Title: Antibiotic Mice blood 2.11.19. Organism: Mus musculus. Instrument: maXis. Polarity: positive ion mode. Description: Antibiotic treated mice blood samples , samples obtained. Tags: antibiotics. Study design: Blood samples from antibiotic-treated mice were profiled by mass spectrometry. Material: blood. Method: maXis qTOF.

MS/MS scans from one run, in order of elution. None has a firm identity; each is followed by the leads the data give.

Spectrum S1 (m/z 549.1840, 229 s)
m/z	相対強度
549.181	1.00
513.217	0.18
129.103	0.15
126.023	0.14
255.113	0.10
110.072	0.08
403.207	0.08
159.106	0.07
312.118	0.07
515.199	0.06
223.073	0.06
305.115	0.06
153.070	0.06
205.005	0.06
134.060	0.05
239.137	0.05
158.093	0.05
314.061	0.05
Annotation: Mass differences fit H2S to 515.199. By mass alone: 129.103 C6H13N2O+. No formula scored well. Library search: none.

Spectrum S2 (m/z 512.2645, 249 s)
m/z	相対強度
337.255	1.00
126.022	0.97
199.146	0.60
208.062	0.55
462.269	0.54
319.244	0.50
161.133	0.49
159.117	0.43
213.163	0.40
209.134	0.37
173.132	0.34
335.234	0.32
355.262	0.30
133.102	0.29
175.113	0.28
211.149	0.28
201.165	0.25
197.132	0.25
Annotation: By mass alone: 161.133 C12H17+, 159.117 C12H15+, 133.102 C10H13+. Ranked ion formulas (unconfirmed): C26H42NO7S+ 0.12. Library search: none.

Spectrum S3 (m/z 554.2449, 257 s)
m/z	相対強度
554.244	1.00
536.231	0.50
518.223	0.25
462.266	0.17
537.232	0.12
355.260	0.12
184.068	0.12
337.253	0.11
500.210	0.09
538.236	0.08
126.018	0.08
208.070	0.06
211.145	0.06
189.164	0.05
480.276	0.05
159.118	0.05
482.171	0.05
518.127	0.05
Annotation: Mass differences fit H2O to 536.231, 2 H2O to 518.223, 3 H2O to 500.210. No formula scored well. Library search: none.

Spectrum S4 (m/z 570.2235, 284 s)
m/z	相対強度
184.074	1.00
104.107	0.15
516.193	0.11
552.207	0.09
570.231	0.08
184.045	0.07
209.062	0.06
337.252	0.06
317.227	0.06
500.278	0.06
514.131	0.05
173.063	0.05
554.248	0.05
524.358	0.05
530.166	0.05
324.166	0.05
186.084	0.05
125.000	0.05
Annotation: Mass differences fit 3 H2O to 516.193. By mass alone: 104.107 C5H14NO+. No formula scored well. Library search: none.

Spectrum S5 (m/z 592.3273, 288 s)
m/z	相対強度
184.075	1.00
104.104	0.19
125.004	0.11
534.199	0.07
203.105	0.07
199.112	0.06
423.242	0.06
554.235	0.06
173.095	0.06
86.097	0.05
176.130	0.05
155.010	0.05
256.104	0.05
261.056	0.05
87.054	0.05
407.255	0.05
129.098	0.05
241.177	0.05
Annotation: Likely formula C28H50NO10P ([M+H]+, ion C28H51NO10P+). Likely class: Fatty Acyls. This scan alone may not settle the call.
Peaks:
  m/z 86.097 C5H12N+
  m/z 155.010 C3H8O5P+
  m/z 173.095 C12H13O+
  m/z 199.112 C14H15O+
  m/z 203.105 C13H15O2+
  m/z 261.056 C17H9O3+
Chance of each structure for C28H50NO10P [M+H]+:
  0.23 2-(prostaglandin E2)-glycero-3-phosphocholine, CCCCCC(O)C=CC1C(O)CC(=O)C1CC=CCCCC(=O)OC(CO)COP(=O)([O-])OCC[N+](C)(C)C
  0.18 2-(prostaglandin H2)-glycero-3-phosphocholine, CCCCCC(O)C=CC1C2CC(OO2)C1CC=CCCCC(=O)OC(CO)COP(=O)([O-])OCC[N+](C)(C)C
  0.59 none of these

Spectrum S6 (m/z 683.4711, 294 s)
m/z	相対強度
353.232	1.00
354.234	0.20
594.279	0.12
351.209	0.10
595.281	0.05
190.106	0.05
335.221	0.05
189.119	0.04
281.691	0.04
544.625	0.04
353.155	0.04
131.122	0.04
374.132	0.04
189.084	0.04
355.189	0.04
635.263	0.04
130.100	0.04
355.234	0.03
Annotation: Best ion formula, uncertain: C36H68NaO10+.
Peaks:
  m/z 353.232 C20H33O5+

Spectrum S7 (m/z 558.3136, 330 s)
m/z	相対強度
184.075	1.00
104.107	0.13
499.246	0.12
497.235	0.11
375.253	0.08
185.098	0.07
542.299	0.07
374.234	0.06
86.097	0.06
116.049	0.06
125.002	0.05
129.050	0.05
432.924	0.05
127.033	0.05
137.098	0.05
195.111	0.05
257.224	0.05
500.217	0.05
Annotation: By mass alone: 116.049 C8H6N+, 104.107 C5H14NO+, 86.097 C5H12N+. No formula scored well. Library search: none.

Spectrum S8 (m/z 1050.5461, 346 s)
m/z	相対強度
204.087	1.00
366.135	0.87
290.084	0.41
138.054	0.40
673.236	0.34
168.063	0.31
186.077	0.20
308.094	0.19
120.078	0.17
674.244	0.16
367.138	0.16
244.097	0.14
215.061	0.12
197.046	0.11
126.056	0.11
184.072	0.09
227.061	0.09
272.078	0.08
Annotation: Best ion formula, uncertain: C50H84NO22+.
Peaks:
  m/z 126.056 C6H8NO2+
  m/z 138.054 C7H8NO2+
  m/z 186.077 C8H12NO4+
  m/z 204.087 C8H14NO5+
  m/z 244.097 C14H14NO3+
  m/z 272.078 C11H14NO7+
  m/z 366.135 C21H20NO5+
  m/z 674.244 C26H44NO19+
